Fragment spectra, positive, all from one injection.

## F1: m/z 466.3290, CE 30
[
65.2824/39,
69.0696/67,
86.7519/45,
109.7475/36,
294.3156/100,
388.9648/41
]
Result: Tentative composition C23H49NO6P+. Likely class: Glycerophospholipids. The spectrum may be mixed. RT = 285 s.
Peaks: 294.3156 = C20H40N+; 69.0696 = C5H9+

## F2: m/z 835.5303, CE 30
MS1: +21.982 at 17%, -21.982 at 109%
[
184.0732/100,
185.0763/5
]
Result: Tentative composition C46H77NO10P+. The selected precursor is its M+1 isotope peak. RT = 288 s

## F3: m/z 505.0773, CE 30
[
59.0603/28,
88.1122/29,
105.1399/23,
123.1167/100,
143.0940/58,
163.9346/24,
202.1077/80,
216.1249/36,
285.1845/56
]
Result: Formula candidates: C24H19ClN2NaO7+ (score 0.10, explains 72%). Fragments with one fitting formula: 123.1167 C9H15+, 88.1122 C5H14N+, 59.0603 C2H7N2+. The spectrum may be mixed. RT = 288 s

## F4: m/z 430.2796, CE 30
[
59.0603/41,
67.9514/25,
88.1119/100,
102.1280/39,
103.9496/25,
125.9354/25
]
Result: Fragments with one fitting formula: 88.1119 C5H14N+, 59.0603 C2H7N2+. The spectrum may be mixed. RT = 288 s

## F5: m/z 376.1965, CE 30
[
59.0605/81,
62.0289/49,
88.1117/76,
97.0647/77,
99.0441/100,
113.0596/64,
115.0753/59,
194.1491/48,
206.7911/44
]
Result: Tentative composition C17H30NO8+. This scan alone may not settle the call. The spectrum may be mixed. RT = 291 s.
Peaks: 115.0753 = C6H11O2+; 113.0596 = C6H9O2+; 99.0441 = C5H7O2+; 97.0647 = C6H9O+

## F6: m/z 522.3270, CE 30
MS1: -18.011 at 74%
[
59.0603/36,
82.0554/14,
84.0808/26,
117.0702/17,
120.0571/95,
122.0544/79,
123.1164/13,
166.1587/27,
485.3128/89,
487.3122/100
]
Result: Fragments with one fitting formula: 166.1587 C11H20N+, 123.1164 C9H15+, 84.0808 C5H10N+, 59.0603 C2H7N2+. Often a marker: 84.0808 (lysine or pipecolate immonium); isomers are possible. RT = 293 s

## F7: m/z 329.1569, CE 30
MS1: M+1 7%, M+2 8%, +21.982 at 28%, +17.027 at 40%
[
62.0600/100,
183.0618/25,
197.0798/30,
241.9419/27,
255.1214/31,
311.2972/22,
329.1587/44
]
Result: Fragments with one fitting formula: 62.0600 C2H8NO+. RT = 293 s

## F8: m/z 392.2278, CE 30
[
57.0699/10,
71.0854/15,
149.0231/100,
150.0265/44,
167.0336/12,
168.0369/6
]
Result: Tentative composition C18H34NO8+. The call may need more than this one scan. The spectrum may be mixed. RT = 298 s.
Peaks: 167.0336 = C8H7O4+; 149.0231 = C8H5O3+; 71.0854 = C5H11+; 57.0699 = C4H9+

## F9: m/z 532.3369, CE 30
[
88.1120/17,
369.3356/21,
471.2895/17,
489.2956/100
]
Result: Probably LPE 20:0, C25H52NO7P, as [M+Na]+. The spectrum may be mixed. RT = 309 s.
Peaks: 489.2956 = C23H47NaO7P+ loss of C2H5N; 369.3356 = C23H45O3+; 88.1120 = C5H14N+

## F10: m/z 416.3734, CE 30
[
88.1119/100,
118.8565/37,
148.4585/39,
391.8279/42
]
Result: Tentative composition C24H50NO4+. Much of the strong signal is not assigned to this ion. The spectrum may be mixed. RT = 312 s

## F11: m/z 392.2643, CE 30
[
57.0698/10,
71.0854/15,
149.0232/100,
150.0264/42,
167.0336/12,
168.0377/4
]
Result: Tentative composition C19H38NO7+. Another ion of the same compound would help confirm this. The spectrum may be mixed. RT = 313 s.
Peaks: 167.0336 = C8H7O4+; 149.0232 = C8H5O3+; 71.0854 = C5H11+; 57.0698 = C4H9+

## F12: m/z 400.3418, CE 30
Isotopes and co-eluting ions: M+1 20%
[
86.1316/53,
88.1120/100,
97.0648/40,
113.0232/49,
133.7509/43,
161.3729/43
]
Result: Ion formula C23H46NO4+; adduct and structure open. RT = 313 s.
Peaks: 113.0232 = C5H5O3+; 97.0648 = C6H9O+; 88.1120 = C5H14N+

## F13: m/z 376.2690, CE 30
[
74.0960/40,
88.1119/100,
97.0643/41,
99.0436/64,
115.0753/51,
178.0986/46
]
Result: Tentative composition C19H38NO6+. The spectrum may be mixed. RT = 314 s.
Peaks: 178.0986 = C11H14O2+•; 115.0753 = C6H11O2+; 99.0436 = C5H7O2+; 97.0643 = C6H9O+; 88.1119 = C5H14N+; 74.0960 = C4H12N+

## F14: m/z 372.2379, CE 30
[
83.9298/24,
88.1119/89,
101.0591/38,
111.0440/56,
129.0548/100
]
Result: Fragments with one fitting formula: 129.0548 C6H9O3+, 111.0440 C6H7O2+, 101.0591 C5H9O2+, 88.1119 C5H14N+. The spectrum may be mixed. RT = 314 s

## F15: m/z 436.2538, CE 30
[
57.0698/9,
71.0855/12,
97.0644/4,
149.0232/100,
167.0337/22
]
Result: Fragments with one fitting formula: 71.0855 C5H11+, 57.0698 C4H9+. The spectrum may be mixed. RT = 315 s

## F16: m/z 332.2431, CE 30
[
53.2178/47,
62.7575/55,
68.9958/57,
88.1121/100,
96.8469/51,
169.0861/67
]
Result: Tentative composition C17H34NO5+. This scan alone may not settle the call. The spectrum may be mixed. RT = 315 s

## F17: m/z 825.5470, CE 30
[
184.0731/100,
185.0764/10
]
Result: Ion formula C45H79NO10P+; adduct and structure open. The selected precursor is its M+1 isotope peak. The spectrum may be mixed. RT = 321 s

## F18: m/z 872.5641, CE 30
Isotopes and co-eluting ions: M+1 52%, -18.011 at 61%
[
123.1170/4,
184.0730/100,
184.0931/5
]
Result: Tentative composition C46H83NO12P+. RT = 321 s.
Peaks: 184.0730 = C5H15NO4P+; 123.1170 = C9H15+

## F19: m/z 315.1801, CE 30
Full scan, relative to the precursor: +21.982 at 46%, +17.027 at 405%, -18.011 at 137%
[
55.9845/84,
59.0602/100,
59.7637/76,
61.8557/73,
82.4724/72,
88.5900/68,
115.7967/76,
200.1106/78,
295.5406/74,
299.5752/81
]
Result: Tentative composition C16H27O6+. Another ion of the same compound would help confirm this. Much of the strong signal is not assigned to this ion. RT = 326 s

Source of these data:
Source: Caenorhabditis elegans
Instrument: Thermo Orbitrap ID-X Tribrid
Sample: time: day 1 adult; genotype: wild type; material: whole worms (day 1 adults); medium: NGM plates with OP50, 51 mM NaCl; method: positive mode lipidomics, C18; sample source: C.Elegans tissue
Study: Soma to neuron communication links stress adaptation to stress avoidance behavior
